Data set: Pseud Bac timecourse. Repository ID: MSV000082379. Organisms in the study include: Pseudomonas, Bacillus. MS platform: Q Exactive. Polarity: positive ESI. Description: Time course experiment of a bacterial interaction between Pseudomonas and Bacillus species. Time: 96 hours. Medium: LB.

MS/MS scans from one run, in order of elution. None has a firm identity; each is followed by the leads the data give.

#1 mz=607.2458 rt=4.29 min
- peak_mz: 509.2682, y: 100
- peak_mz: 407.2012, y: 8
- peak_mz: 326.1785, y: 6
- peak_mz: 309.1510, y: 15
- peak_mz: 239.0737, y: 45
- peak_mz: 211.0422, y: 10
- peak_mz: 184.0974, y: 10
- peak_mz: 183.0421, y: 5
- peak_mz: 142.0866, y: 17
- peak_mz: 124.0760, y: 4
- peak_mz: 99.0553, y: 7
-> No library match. No confident formula. Precursor loses H3PO4 to 509.2682. Fragments with one fitting formula: 142.0866 C7H12NO2+, 99.0553 C4H7N2O+.

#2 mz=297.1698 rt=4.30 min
- peak_mz: 297.1695, y: 12, ion: C16H25O5+ (precursor)
- peak_mz: 265.1438, y: 6, ion: C15H21O4+
- peak_mz: 250.9388, y: 15
- peak_mz: 237.1487, y: 24, ion: C14H21O3+
- peak_mz: 232.9286, y: 24
- peak_mz: 219.1382, y: 8, ion: C14H19O2+
- peak_mz: 209.1537, y: 100, ion: C13H21O2+
- peak_mz: 204.9330, y: 5
- peak_mz: 167.1067, y: 18, ion: C10H15O2+
- peak_mz: 97.0648, y: 4, ion: C6H9O+
-> Ion C16H25O5+, likely [M+H]+ of C16H24O5; structure open.

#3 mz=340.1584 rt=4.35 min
- peak_mz: 340.1581, y: 100, ion: C17H26NO4S+ (precursor)
- peak_mz: 322.1478, y: 19, ion: C17H24NO3S+
- peak_mz: 296.1313, y: 15, ion: C15H22NO3S+
- peak_mz: 294.1513, y: 2, ion: C16H24NO2S+
- peak_mz: 280.0995, y: 1, ion: C14H18NO3S+
- peak_mz: 278.1765, y: 8
- peak_mz: 276.1417, y: 2, ion: C16H22NOS+
- peak_mz: 266.1755, y: 5, ion: C15H24NO3+
- peak_mz: 264.1596, y: 28, ion: C15H22NO3+
- peak_mz: 246.1491, y: 5, ion: C15H20NO2+
- peak_mz: 234.1847, y: 1, ion: C15H24NO+
- peak_mz: 206.0634, y: 2, ion: C11H12NOS+
- peak_mz: 190.0868, y: 1, ion: C11H12NO2+
- peak_mz: 176.0703, y: 10, ion: C10H10NO2+
- peak_mz: 148.0757, y: 1, ion: C9H10NO+
- peak_mz: 137.0961, y: 2, ion: C9H13O+
-> Best ion formula, uncertain: C17H26NO4S+.

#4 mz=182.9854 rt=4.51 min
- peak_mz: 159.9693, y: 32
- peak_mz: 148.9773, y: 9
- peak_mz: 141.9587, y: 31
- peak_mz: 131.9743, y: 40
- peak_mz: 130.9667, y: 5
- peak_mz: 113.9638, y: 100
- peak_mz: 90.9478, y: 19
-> Reads as inorganic or metal-containing ion.

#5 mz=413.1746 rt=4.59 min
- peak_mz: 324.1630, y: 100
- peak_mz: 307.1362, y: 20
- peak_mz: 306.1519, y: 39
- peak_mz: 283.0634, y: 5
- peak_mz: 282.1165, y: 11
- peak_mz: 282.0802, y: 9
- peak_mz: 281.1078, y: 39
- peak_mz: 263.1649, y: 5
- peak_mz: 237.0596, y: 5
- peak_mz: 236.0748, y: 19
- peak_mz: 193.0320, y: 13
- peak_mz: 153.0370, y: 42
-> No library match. Ranked ion formulas (unconfirmed): C19H29N2O6S+ (94% of fragment height). If right, neutral C19H28N2O6S, [M+H]+. Assuming C19H29N2O6S+: fragment formulas: 324.1630 C17H26NO3S+, 307.1362 C17H23O3S+, 306.1519 C17H24NO2S+, 283.0634 C13H15O5S+, 282.1165 C14H20NO3S+, 282.0802 C13H16NO4S+, 263.1649 C16H23O3+, 236.0748 C12H14NO2S+, 193.0320 C10H9O2S+, 153.0370 C8H9OS+.

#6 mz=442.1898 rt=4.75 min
- peak_mz: 396.1849, y: 61, ion: C20H30NO5S+
- peak_mz: 370.1696, y: 25, ion: C18H28NO5S+
- peak_mz: 352.1583, y: 17, ion: C18H26NO4S+
- peak_mz: 324.1631, y: 50, ion: C17H26NO3S+
- peak_mz: 307.1354, y: 34, ion: C17H23O3S+
- peak_mz: 306.1526, y: 13, ion: C17H24NO2S+
- peak_mz: 283.0631, y: 21, ion: C13H15O5S+
- peak_mz: 282.0801, y: 18, ion: C13H16NO4S+
- peak_mz: 281.1105, y: 13
- peak_mz: 237.0581, y: 57, ion: C12H13O3S+
- peak_mz: 193.0322, y: 13, ion: C10H9O2S+
- peak_mz: 192.0328, y: 19, ion: C6H10NO4S+
- peak_mz: 160.0607, y: 100, ion: C6H10NO4+
- peak_mz: 153.0373, y: 20, ion: C8H9OS+
- peak_mz: 142.0500, y: 29, ion: C6H8NO3+
- peak_mz: 114.0554, y: 11, ion: C5H8NO2+
- peak_mz: 88.0394, y: 92, ion: C3H6NO2+
- peak_mz: 84.0446, y: 10, ion: C4H6NO+
-> Ion C21H32NO7S+, likely [M+H]+ of C21H31NO7S; structure open.

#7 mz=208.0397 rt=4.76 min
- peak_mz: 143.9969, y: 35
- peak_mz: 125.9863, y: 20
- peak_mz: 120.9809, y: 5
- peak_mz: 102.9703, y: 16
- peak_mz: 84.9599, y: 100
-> Likely calcium adduct ion: CaC7H10N3O2+.

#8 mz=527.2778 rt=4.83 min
- peak_mz: 509.2685, y: 43, ion: C26H41N2O6S+
- peak_mz: 397.2159, y: 100, ion: C20H33N2O4S+
- peak_mz: 368.1891, y: 6, ion: C19H30NO4S+
- peak_mz: 326.1779, y: 14, ion: C17H28NO3S+
- peak_mz: 309.1515, y: 42, ion: C17H25O3S+
- peak_mz: 308.1680, y: 10, ion: C17H26NO2S+
- peak_mz: 239.0739, y: 71, ion: C12H15O3S+
- peak_mz: 211.0424, y: 16, ion: C10H11O3S+
- peak_mz: 115.0866, y: 6, ion: C5H11N2O+
- peak_mz: 86.0602, y: 31, ion: C4H8NO+
-> Best ion formula, uncertain: C26H43N2O7S+.
